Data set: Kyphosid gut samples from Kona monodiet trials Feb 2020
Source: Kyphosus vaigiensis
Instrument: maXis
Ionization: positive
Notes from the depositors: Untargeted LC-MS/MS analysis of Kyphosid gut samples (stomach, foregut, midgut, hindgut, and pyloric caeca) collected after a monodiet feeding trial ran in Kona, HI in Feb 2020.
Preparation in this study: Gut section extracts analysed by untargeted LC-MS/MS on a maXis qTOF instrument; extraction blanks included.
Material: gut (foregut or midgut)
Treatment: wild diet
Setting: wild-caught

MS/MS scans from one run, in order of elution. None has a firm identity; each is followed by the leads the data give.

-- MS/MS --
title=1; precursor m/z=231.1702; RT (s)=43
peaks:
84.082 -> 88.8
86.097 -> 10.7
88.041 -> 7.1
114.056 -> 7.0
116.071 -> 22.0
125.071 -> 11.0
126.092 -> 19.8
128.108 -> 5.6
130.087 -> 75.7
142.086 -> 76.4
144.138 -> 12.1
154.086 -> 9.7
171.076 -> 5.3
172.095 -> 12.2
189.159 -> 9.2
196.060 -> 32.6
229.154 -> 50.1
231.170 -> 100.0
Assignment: Ion C11H23N2O3+, likely [M+H]+ of C11H22N2O3; structure open.
Assigned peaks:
- 231.170: C11H23N2O3+ (precursor)
- 189.159: C9H21N2O2+ (C2H2O lost)
- 154.086: C8H12NO2+ (C3H11NO lost)
- 144.138: C8H18NO+ (C3H5NO2 lost)
- 142.086: C7H12NO2+ (C4H11NO lost)
- 130.087: C6H12NO2+ (C5H11NO lost)
- 128.108: C7H14NO+ (C4H9NO2 lost)
- 126.092: C7H12NO+ (C4H11NO2 lost)
- 125.071: C6H9N2O+ (C5H14O2 lost)
- 116.071: C5H10NO2+ (C6H13NO lost)
- 114.056: C5H8NO2+ (C6H15NO lost)
- 86.097: C5H12N+ (C6H11NO3 lost)
Candidates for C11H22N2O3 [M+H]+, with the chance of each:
- 2-acetamido-6-(propylamino)hexanoic acid, CCCNCCCCC(NC(C)=O)C(=O)O: 0.14
- 2-acetamido-6-(propan-2-ylamino)hexanoic acid, CC(=O)NC(CCCCNC(C)C)C(=O)O: 0.07
- not listed: 0.79

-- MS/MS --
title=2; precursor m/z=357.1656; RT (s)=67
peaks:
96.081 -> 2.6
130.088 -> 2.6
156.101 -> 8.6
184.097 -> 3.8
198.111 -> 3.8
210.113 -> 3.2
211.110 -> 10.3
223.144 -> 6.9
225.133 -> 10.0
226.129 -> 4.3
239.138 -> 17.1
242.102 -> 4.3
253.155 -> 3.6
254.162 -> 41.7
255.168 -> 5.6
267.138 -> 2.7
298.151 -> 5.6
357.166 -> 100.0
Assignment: Unknown.

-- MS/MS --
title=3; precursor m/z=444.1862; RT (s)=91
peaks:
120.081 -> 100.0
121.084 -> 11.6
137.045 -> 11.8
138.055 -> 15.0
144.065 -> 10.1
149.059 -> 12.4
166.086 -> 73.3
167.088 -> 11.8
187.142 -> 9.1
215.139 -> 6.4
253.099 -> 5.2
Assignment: Precursor loses C12H20O10 to 120.081. Fragments with one fitting formula: 144.065 C6H10NO3+, 138.055 C7H8NO2+, 120.081 C8H10N+. Often a marker: 120.081 (phenylalanine immonium); isomers are possible.

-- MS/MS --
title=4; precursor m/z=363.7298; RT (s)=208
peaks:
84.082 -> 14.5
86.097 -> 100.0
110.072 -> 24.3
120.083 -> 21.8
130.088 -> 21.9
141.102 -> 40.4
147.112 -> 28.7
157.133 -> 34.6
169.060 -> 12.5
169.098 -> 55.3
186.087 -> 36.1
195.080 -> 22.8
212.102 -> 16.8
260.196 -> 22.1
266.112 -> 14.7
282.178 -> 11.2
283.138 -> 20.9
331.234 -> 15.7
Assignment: Fragments with one fitting formula: 147.112 C6H15N2O2+, 110.072 C5H8N3+, 86.097 C5H12N+. Often a marker: 110.072 (histidine immonium), 86.097 (leucine or isoleucine immonium); isomers are possible.

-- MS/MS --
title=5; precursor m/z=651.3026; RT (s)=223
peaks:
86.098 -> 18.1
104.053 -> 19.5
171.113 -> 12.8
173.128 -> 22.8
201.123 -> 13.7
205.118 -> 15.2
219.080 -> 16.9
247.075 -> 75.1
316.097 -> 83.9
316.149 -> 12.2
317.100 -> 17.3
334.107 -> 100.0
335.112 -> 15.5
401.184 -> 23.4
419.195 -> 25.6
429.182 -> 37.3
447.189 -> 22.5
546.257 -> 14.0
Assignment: Tentative composition C26H47N6O11S+.
Assigned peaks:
- 546.257: C26H36N5O8+ (H11NO3S lost)
- 447.189: C17H35O11S+
- 429.182: C18H29N4O6S+
- 401.184: C16H33O9S+
- 205.118: C8H17N2O4+
- 201.123: C9H17N2O3+
- 171.113: C8H15N2O2+
- 104.053: C4H10NS+

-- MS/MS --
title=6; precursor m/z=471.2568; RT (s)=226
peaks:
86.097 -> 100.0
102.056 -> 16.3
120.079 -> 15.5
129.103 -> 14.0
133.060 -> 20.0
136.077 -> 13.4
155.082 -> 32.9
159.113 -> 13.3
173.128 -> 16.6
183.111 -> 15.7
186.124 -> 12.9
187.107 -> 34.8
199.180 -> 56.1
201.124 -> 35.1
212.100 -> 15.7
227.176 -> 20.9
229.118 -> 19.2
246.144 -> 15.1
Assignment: Fragments with one fitting formula: 159.113 C7H15N2O2+, 155.082 C7H11N2O2+, 129.103 C6H13N2O+, 86.097 C5H12N+. Often a marker: 86.097 (leucine or isoleucine immonium); isomers are possible.

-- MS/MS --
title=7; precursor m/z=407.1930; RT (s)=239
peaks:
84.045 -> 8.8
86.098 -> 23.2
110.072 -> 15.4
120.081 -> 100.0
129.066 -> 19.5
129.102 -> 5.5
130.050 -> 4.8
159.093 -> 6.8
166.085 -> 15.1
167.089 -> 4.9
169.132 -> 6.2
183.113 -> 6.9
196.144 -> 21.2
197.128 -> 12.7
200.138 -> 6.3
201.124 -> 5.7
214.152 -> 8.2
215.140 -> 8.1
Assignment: Tentative composition C19H27N4O6+. This ion alone may not settle the call.
Assigned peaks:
- 215.140: C10H19N2O3+ (C9H8N2O3 lost)
- 201.124: C9H17N2O3+
- 197.128: C10H17N2O2+
- 196.144: C10H18N3O+
- 183.113: C9H15N2O2+
- 166.085: C7H10N4O+•
- 130.050: C5H8NO3+
- 129.102: C6H13N2O+
- 129.066: C5H9N2O2+
- 120.081: C8H10N+
- 110.072: C5H8N3+
- 84.045: C4H6NO+

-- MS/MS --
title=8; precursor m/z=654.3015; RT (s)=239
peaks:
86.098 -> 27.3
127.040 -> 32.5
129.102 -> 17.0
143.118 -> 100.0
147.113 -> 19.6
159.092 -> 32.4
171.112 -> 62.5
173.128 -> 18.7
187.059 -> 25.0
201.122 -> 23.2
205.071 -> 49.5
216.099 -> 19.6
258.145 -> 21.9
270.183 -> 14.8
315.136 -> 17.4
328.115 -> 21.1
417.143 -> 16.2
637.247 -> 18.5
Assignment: Fragments with one fitting formula: 173.128 C8H17N2O2+, 159.092 C10H11N2+, 147.113 C6H15N2O2+, 143.118 C7H15N2O+, 129.102 C6H13N2O+. Often a marker: 159.092 (tryptophan immonium); isomers are possible.

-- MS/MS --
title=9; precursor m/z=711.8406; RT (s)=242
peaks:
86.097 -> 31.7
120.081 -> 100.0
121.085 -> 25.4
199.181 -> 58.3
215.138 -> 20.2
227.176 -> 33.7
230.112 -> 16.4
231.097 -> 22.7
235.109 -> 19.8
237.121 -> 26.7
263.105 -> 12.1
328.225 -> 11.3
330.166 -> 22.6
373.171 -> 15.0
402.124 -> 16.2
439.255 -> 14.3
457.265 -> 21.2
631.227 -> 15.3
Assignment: Fragments with one fitting formula: 120.081 C8H10N+, 86.097 C5H12N+. Often a marker: 120.081 (phenylalanine immonium), 86.097 (leucine or isoleucine immonium); isomers are possible.

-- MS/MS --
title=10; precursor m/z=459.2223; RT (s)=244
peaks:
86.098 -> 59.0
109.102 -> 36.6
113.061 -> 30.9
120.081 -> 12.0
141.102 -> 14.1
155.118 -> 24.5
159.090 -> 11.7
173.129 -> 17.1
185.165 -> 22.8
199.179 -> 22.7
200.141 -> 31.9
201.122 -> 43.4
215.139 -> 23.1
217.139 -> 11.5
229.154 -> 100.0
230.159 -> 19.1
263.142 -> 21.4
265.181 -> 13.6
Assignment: Fragments with one fitting formula: 173.129 C8H17N2O2+, 155.118 C8H15N2O+, 141.102 C7H13N2O+, 120.081 C8H10N+, 109.102 C8H13+.

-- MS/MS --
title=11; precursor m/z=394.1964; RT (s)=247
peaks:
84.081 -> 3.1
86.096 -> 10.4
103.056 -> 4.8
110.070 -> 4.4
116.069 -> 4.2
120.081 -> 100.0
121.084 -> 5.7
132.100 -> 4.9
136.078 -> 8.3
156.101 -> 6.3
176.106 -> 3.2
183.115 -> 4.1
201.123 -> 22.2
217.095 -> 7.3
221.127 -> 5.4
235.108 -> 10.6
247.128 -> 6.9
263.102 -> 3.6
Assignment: Ion C19H28N3O6+, likely [M+H]+ of C19H27N3O6; structure open. Likely class: Polypeptides.
Assigned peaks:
- 235.108: C12H15N2O3+ (C7H13NO3 lost)
- 201.123: C9H17N2O3+ (C10H11NO3 lost)
- 120.081: C8H10N+
- 86.096: C5H12N+
Candidates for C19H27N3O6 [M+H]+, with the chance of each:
- Phe-Asp-Ile, CCC(C)C(NC(=O)C(CC(=O)O)NC(=O)C(N)Cc1ccccc1)C(=O)O: 0.19
- Phe-Asp-Leu, CC(C)CC(NC(=O)C(CC(=O)O)NC(=O)C(N)Cc1ccccc1)C(=O)O: 0.13
- not listed: 0.68

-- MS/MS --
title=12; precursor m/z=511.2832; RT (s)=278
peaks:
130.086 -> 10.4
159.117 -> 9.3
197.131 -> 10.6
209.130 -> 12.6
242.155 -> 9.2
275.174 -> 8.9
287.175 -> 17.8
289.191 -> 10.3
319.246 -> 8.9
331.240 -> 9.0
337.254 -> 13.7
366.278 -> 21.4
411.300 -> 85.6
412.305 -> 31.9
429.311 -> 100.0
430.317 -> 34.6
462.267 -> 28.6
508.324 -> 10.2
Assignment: Fragments with one fitting formula: 159.117 C12H15+, 130.086 C6H12NO2+.

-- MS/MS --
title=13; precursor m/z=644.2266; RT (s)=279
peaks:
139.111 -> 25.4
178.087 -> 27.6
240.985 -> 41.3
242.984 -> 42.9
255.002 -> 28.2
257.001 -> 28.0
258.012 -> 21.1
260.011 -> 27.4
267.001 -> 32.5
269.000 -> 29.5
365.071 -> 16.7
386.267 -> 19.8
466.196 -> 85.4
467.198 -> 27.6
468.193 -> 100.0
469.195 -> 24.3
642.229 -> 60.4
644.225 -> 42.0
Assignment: Unknown.

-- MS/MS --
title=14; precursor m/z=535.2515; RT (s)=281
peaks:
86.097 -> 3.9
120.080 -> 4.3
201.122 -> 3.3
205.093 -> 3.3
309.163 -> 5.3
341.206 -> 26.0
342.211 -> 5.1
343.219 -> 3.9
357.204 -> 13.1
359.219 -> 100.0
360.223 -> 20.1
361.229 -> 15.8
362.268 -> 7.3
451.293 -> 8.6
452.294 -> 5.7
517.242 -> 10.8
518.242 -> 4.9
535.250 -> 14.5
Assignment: Tentative composition C26H40NaO10+. This spectrum alone may not be enough to confirm it.
Assigned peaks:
- 535.250: C26H40NaO10+ (precursor)
- 517.242: C26H38NaO9+ (H2O lost)
- 359.219: C20H32NaO4+ (C6H8O6 lost)
- 357.204: C20H30NaO4+ (C6H10O6 lost)

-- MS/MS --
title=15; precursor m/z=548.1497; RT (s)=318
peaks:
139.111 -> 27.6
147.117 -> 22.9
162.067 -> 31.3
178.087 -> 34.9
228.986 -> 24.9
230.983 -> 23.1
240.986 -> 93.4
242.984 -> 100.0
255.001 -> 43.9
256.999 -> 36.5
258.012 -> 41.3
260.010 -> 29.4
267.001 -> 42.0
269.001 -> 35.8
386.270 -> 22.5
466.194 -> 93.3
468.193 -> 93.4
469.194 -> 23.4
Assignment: Precursor loses SO3 to 468.193. Fragments with one fitting formula: 147.117 C11H15+.
